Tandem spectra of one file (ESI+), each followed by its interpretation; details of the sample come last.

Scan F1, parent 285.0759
144.930 (1) 160.052 (1) 210.066 (1) 225.091 (1) 242.029 (1) 242.057 (16)(C14H10O4+•) 253.084 (1) 270.017 (1) 270.052 (20)(C15H10O5+•) 270.086 (1) 285.076 (100)(C16H13O5+ precursor)
Call: [M+H]+ of C16H12O5; a weak lead is Acacetin, COc1ccc(-c2cc(=O)c3c(O)cc(O)cc3o2)cc1 or something close to it. Estimated probability 0.53. RT = 10.5 min.
Possible structures for C16H12O5 [M+H]+ (probability): Acacetin, COc1ccc(-c2cc(=O)c3c(O)cc(O)cc3o2)cc1 (21%); Genkwanin, COc1cc(O)c2c(=O)cc(-c3ccc(O)cc3)oc2c1 (8%); none of these (71%)

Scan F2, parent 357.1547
81.070 (26)(C6H9+) 93.070 (74)(C7H9+) 97.065 (11)(C6H9O+) 99.044 (29)(C5H7O2+) 105.070 (20)(C8H9+) 107.085 (28)(C8H11+) 109.065 (31)(C7H9O+) 119.085 (23)(C9H11+) 121.065 (59)(C8H9O+) 127.075 (33)(C7H11O2+) 133.101 (13)(C10H13+) 135.044 (14)(C8H7O2+) 135.080 (30)(C9H11O+) 137.060 (13)(C8H9O2+) 137.096 (12)(C9H13O+) 143.085 (18)(C11H11+) 145.101 (25)(C11H13+) 147.117 (75)(C11H15+) 157.101 (43)(C12H13+) 161.132 (18)(C12H17+) 171.117 (61)(C13H15+) 173.096 (24)(C12H13O+) 175.112 (42)(C12H15O+) 189.127 (70)(C13H17O+) 199.112 (80)(C14H15O+) 207.138 (22)(C13H19O2+) 217.122 (100)(C14H17O2+) 235.133 (26)(C14H19O3+)
Call: C17H25O8+; most likely C17H24O8 as [M+H]+. No structure assigned. Estimated probability 0.81. RT = 10.5 min

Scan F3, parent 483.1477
127.000 (23)(C3H4NaO4+) 231.136 (26)(C13H20NaO2+) 249.146 (9)(C13H22NaO3+) 275.125 (97)(C14H20NaO4+) 291.157 (20) 293.136 (36) 311.147 (4) 335.146 (100) 353.157 (14) 379.137 (60)(C19H23O8+) 395.167 (4) 397.147 (17)(C19H25O9+ loss of CH3NaO3) 439.157 (6)(C19H28NaO10+ loss of CO2) 483.147 (11)(C20H28NaO12+ precursor)
Call: C20H28NaO12+; most likely C20H28O12 as [M+Na]+. No structure assigned. Estimated probability 0.98. RT = 10.6 min

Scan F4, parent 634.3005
162.022 (45)(C5H8NO3S+) 168.084 (10)(C9H14NS+) 173.117 (12)(C9H17O3+) 177.032 (18) 179.048 (39) 212.110 (22)(C11H18NOS+) 231.043 (30) 233.058 (37) 263.200 (8)(C17H27O2+) 266.121 (10)(C14H20NO2S+) 268.137 (12) 271.111 (10) 273.127 (10) 285.126 (100) 291.195 (55)(C18H27O3+) 297.127 (18) 305.157 (13) 309.207 (8) 323.167 (30) 348.199 (59) 349.183 (36) 366.210 (53) 384.221 (25)(C16H34NO9+) 423.229 (9)(C22H35N2O4S+) 441.242 (10)(C18H37N2O10+) 451.229 (11)(C22H33N3O7+•) 469.237 (21)(C19H37N2O11+) 487.247 (34)(C26H37N3O4S+•)
Call: C28H48N3O11S+; most likely C28H47N3O11S as [M+H]+. No structure assigned. Estimated probability 0.71. RT = 10.7 min.
Possible structures for C28H47N3O11S [M+H]+ (probability): CCCCCC(O)C=CC1C(SCC(NC(=O)CCC(N)C(=O)O)C(=O)NCC(=O)O)CC(O)C1CC(O)CCC(=O)O (in silico) (15%); none of these (85%)

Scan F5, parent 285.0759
125.968 (1) 173.849 (1) 198.130 (1) 242.057 (15)(C14H10O4+•) 270.027 (1) 270.052 (21)(C15H10O5+•) 270.086 (1) 285.076 (100)(C16H13O5+ precursor)
Call: [M+H]+ of C16H12O5; a weak lead is Acacetin, COc1ccc(-c2cc(=O)c3c(O)cc(O)cc3o2)cc1 or something close to it. Estimated probability 0.53. RT = 10.7 min.
Possible structures for C16H12O5 [M+H]+ (probability): Acacetin, COc1ccc(-c2cc(=O)c3c(O)cc(O)cc3o2)cc1 (21%); Genkwanin, COc1cc(O)c2c(=O)cc(-c3ccc(O)cc3)oc2c1 (8%); none of these (71%)

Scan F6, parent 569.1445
228.963 (2) 269.081 (4) 285.075 (14)(C16H13O5+) 309.075 (4)(C18H13O5+) 309.895 (2) 384.063 (4) 403.077 (2) 415.080 (6)(C24H15O7+) 417.094 (4)(C24H17O7+) 429.096 (3)(C25H17O7+) 430.105 (13) 523.102 (5)(C30H19O9+ loss of C2H6O) 569.143 (100)(C32H25O10+ precursor)
Call: Ion formula probably C32H25O10+. Estimated probability 0.72. RT = 10.8 min

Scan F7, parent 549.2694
82.072 (4) 84.994 (4) 121.028 (30)(C7H5O2+) 127.039 (6)(C6H7O3+) 135.044 (100)(C8H7O2+) 305.963 (5) 388.895 (4) 531.184 (6)
Call: Ion formula probably C29H41O10+. A better scan would help confirm this. Estimated probability 0.79. RT = 10.8 min

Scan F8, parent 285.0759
225.090 (1) 242.057 (15)(C14H10O4+•) 270.018 (1) 270.052 (22)(C15H10O5+•) 270.086 (1) 285.076 (100)(C16H13O5+ precursor)
Call: [M+H]+ of C16H12O5; a weak lead is Acacetin, COc1ccc(-c2cc(=O)c3c(O)cc(O)cc3o2)cc1 or something close to it. Estimated probability 0.53. RT = 10.8 min.
Possible structures for C16H12O5 [M+H]+ (probability): Acacetin, COc1ccc(-c2cc(=O)c3c(O)cc(O)cc3o2)cc1 (21%); Genkwanin, COc1cc(O)c2c(=O)cc(-c3ccc(O)cc3)oc2c1 (8%); none of these (71%)

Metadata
Organism: Sorghum bicolor
Acquired on: Orbitrap Fusion
Material: root
Method: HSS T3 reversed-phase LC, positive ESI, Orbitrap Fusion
Strain: accession PI29
Data set: Sorghum Root Metabolomics
MassIVE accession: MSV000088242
